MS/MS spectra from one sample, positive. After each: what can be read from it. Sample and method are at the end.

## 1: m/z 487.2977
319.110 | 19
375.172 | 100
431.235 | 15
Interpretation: [M+H]+ of C29H43O4P; best candidate, uncertain: CC(C)(C)c1cc2c(c(C(C)(C)C)c1)OP(=O)(O)Oc1c(cc(C(C)(C)C)cc1C(C)(C)C)C2. Class: Organic phosphoric acids and derivatives. Retention 355 s.
Ranked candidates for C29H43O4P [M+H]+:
- CC(C)(C)c1cc2c(c(C(C)(C)C)c1)OP(=O)(O)Oc1c(cc(C(C)(C)C)cc1C(C)(C)C)C2, p=0.54
- CC(C)(C)c1ccc2c(C(C)(C)C)c1Cc1c(C(C)(C)C)ccc(c1C(C)(C)C)OP(=O)(O)O2, p=0.04
- COP1(=O)Oc2c(cc(C(C)(C)C)cc2C(C)(C)C)-c2cc(C(C)(C)C)cc(C(C)(C)C)c2O1, p=0.04
- CC(C)(C)c1cc2c(c(C(C)(C)C)c1)Cc1c(cc(C(C)(C)C)cc1C(C)(C)C)OP(=O)(O)O2, p=0.04
- not listed, p=0.34
Annotated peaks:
- 319.110: C17H20O4P+
- 375.172: C21H28O4P+
- 431.235: C25H36O4P+ (C4H8 lost)

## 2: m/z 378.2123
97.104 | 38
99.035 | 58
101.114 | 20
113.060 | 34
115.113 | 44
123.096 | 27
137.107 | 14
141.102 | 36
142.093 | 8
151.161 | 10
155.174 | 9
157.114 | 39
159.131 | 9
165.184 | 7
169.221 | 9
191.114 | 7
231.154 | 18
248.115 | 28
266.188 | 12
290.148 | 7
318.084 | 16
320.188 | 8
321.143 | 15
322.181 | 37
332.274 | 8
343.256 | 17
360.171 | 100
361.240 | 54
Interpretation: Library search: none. No confident formula. Small ions: 137.107 C8H13N2+, 113.060 C6H9O2+. Retention 371 s.

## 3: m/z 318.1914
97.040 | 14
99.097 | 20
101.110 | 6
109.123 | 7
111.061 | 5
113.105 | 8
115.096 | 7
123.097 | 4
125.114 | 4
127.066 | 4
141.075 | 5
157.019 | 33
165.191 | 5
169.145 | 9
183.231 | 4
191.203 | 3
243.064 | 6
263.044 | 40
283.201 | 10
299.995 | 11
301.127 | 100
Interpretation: Ion formula probably C15H28NO6+. This scan alone may not settle the call. Retention 354 s.

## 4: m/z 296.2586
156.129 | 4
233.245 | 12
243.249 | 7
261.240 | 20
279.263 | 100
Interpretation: The ion is C18H34NO2+. This scan alone may not settle the call. Much of the strong signal is not assigned to this ion. Retention 378 s.

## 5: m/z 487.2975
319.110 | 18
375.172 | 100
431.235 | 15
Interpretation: [M+H]+ of C29H43O4P; best candidate, uncertain: CC(C)(C)c1cc2c(c(C(C)(C)C)c1)OP(=O)(O)Oc1c(cc(C(C)(C)C)cc1C(C)(C)C)C2. Class: Organic phosphoric acids and derivatives. Retention 347 s.
Ranked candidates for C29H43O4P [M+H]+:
- CC(C)(C)c1cc2c(c(C(C)(C)C)c1)OP(=O)(O)Oc1c(cc(C(C)(C)C)cc1C(C)(C)C)C2, p=0.54
- CC(C)(C)c1ccc2c(C(C)(C)C)c1Cc1c(C(C)(C)C)ccc(c1C(C)(C)C)OP(=O)(O)O2, p=0.04
- COP1(=O)Oc2c(cc(C(C)(C)C)cc2C(C)(C)C)-c2cc(C(C)(C)C)cc(C(C)(C)C)c2O1, p=0.04
- CC(C)(C)c1cc2c(c(C(C)(C)C)c1)Cc1c(cc(C(C)(C)C)cc1C(C)(C)C)OP(=O)(O)O2, p=0.04
- not listed, p=0.34
Annotated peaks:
- 319.110: C17H20O4P+
- 375.172: C21H28O4P+
- 431.235: C25H36O4P+ (C4H8 lost)

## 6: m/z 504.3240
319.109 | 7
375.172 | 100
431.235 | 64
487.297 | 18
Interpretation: Ion formula probably C29H47NO4P+. Retention 365 s.
Ranked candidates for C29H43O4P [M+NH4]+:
- CC(C)(C)c1cc2c(c(C(C)(C)C)c1)OP(=O)(O)Oc1c(cc(C(C)(C)C)cc1C(C)(C)C)C2, p=0.47
- not listed, p=0.53
Annotated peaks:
- 319.109: C17H20O4P+
- 375.172: C21H28O4P+
- 431.235: C25H36O4P+ (C4H11N lost)
- 487.297: C29H44O4P+ (NH3 lost)

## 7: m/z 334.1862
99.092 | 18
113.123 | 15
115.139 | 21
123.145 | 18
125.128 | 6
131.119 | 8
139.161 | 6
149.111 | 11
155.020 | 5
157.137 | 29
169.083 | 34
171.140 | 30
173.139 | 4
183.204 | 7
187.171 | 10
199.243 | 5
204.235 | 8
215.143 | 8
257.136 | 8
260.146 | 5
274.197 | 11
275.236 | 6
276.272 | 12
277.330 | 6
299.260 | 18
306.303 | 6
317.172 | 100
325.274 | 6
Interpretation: The ion is C15H28NO7+. This scan alone may not settle the call. Retention 359 s.

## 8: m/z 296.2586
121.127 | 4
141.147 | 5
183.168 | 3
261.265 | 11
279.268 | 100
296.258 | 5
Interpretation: Ion formula probably C18H34NO2+. This scan alone may not settle the call. Much of the strong signal is not assigned to this ion. Retention 357 s.

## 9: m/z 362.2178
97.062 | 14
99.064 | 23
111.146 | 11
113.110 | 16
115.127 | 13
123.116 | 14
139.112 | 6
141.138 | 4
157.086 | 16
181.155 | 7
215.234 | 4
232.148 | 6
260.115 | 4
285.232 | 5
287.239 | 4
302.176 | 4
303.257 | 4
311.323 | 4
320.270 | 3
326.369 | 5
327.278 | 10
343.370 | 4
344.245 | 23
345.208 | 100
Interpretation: Ion formula probably C17H32NO7+. This scan alone may not settle the call. Retention 359 s.

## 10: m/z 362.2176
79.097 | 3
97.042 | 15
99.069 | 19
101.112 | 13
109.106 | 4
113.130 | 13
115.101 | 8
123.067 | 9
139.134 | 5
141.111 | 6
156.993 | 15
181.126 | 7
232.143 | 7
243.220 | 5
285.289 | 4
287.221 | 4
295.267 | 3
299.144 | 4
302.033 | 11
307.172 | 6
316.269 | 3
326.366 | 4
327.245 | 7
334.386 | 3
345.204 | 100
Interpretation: The ion is C17H32NO7+. This scan alone may not settle the call. Retention 373 s.

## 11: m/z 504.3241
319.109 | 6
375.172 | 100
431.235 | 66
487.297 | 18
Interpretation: Ion formula probably C29H47NO4P+. Retention 347 s.
Ranked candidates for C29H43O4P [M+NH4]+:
- CC(C)(C)c1cc2c(c(C(C)(C)C)c1)OP(=O)(O)Oc1c(cc(C(C)(C)C)cc1C(C)(C)C)C2, p=0.47
- not listed, p=0.53
Annotated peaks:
- 319.109: C17H20O4P+
- 375.172: C21H28O4P+
- 431.235: C25H36O4P+ (C4H11N lost)
- 487.297: C29H44O4P+ (NH3 lost)

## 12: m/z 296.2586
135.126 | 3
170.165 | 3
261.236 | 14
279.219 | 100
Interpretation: The ion is C18H34NO2+. This scan alone may not settle the call. Retention 348 s.

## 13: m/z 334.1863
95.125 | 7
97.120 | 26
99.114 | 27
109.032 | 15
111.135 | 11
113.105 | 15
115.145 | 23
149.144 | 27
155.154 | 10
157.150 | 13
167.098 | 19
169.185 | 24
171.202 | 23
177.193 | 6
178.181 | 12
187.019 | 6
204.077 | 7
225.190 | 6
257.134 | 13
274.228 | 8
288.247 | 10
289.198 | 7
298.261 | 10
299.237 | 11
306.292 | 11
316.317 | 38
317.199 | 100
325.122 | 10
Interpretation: Ion formula probably C15H28NO7+. This scan alone may not settle the call. Much of the strong signal is not assigned to this ion. Retention 373 s.

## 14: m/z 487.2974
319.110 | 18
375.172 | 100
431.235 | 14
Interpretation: [M+H]+ of C29H43O4P; best candidate, uncertain: CC(C)(C)c1cc2c(c(C(C)(C)C)c1)OP(=O)(O)Oc1c(cc(C(C)(C)C)cc1C(C)(C)C)C2. Class: Organic phosphoric acids and derivatives. Retention 364 s.
Ranked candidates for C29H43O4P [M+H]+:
- CC(C)(C)c1cc2c(c(C(C)(C)C)c1)OP(=O)(O)Oc1c(cc(C(C)(C)C)cc1C(C)(C)C)C2, p=0.54
- CC(C)(C)c1ccc2c(C(C)(C)C)c1Cc1c(C(C)(C)C)ccc(c1C(C)(C)C)OP(=O)(O)O2, p=0.04
- COP1(=O)Oc2c(cc(C(C)(C)C)cc2C(C)(C)C)-c2cc(C(C)(C)C)cc(C(C)(C)C)c2O1, p=0.04
- CC(C)(C)c1cc2c(c(C(C)(C)C)c1)Cc1c(cc(C(C)(C)C)cc1C(C)(C)C)OP(=O)(O)O2, p=0.04
- not listed, p=0.34
Annotated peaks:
- 319.110: C17H20O4P+
- 375.172: C21H28O4P+
- 431.235: C25H36O4P+ (C4H8 lost)

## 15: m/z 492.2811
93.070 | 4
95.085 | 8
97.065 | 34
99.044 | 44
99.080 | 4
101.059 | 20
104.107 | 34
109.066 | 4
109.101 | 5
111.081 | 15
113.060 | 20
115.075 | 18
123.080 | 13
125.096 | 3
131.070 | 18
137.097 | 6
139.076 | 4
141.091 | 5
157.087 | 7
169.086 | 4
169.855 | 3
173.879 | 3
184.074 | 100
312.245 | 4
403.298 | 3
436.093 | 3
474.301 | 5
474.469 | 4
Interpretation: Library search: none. No confident formula. Small ions: 141.091 C8H13O2+, 137.097 C9H13O+, 131.070 C6H11O3+, 123.080 C8H11O+, 115.075 C6H11O2+, 113.060 C6H9O2+, 111.081 C7H11O+, 104.107 C5H14NO+, 99.044 C5H7O2+, 97.065 C6H9O+, 95.085 C7H11+. Retention 354 s.

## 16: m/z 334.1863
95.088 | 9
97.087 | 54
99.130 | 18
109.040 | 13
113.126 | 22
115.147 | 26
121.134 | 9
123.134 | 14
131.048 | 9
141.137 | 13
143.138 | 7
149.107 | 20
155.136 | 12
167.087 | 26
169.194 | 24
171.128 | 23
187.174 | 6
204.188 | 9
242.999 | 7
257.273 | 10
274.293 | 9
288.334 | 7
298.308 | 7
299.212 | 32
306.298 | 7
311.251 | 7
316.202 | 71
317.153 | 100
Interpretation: Ion formula probably C15H28NO7+. This scan alone may not settle the call. Retention 350 s.

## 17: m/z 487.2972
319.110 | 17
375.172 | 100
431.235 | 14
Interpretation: [M+H]+ of C29H43O4P; best candidate, uncertain: CC(C)(C)c1cc2c(c(C(C)(C)C)c1)OP(=O)(O)Oc1c(cc(C(C)(C)C)cc1C(C)(C)C)C2. Class: Organic phosphoric acids and derivatives. Retention 375 s.
Ranked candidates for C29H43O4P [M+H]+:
- CC(C)(C)c1cc2c(c(C(C)(C)C)c1)OP(=O)(O)Oc1c(cc(C(C)(C)C)cc1C(C)(C)C)C2, p=0.53
- CC(C)(C)c1ccc2c(C(C)(C)C)c1Cc1c(C(C)(C)C)ccc(c1C(C)(C)C)OP(=O)(O)O2, p=0.04
- COP1(=O)Oc2c(cc(C(C)(C)C)cc2C(C)(C)C)-c2cc(C(C)(C)C)cc(C(C)(C)C)c2O1, p=0.04
- CC(C)(C)c1cc2c(c(C(C)(C)C)c1)Cc1c(cc(C(C)(C)C)cc1C(C)(C)C)OP(=O)(O)O2, p=0.04
- not listed, p=0.35
Annotated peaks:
- 319.110: C17H20O4P+
- 375.172: C21H28O4P+
- 431.235: C25H36O4P+ (C4H8 lost)

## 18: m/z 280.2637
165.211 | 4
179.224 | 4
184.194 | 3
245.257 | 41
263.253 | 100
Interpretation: The ion is C18H34NO+. This scan alone may not settle the call. Much of the strong signal is not assigned to this ion. Retention 360 s.

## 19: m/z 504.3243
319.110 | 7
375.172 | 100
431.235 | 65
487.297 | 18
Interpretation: Ion formula probably C29H47NO4P+. Retention 356 s.
Ranked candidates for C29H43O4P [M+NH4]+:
- CC(C)(C)c1cc2c(c(C(C)(C)C)c1)OP(=O)(O)Oc1c(cc(C(C)(C)C)cc1C(C)(C)C)C2, p=0.47
- not listed, p=0.53
Annotated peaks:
- 319.110: C17H20O4P+
- 375.172: C21H28O4P+
- 431.235: C25H36O4P+ (C4H11N lost)
- 487.297: C29H44O4P+ (NH3 lost)

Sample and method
Source: Homo sapiens
Acquired on: LTQ Velos ETD
This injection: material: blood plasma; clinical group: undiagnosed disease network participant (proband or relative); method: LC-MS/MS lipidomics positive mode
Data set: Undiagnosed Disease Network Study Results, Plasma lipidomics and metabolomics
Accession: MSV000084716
